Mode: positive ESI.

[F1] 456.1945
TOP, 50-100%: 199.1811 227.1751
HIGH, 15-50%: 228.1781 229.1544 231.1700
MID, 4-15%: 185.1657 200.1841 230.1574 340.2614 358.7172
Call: Candidate ion formulas, none certain: C24H30N3O4S+ (score 0.28, explains 71%). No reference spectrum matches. Observed at 331 s.

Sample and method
Sample origin: Sorangium cellulosum
MS platform: maXis 4G
Preparation in this study: Culture extracts (pools of three biological replicates) and medium blank extracts; LC-MS on maXis 4G qTOF, auto-MS2 versus SPL-MS2 acquisition.
Medium: H medium
Method: auto-MS2
Strain: So ce38
Extract: culture extract
Study: Sorangium cellulosum So ce38 and So ceGT47, various media, auto-MS2 and SPL-MS2
Tags: myxobacteria, Sorangium cellulosum, SPL-MS2
MassIVE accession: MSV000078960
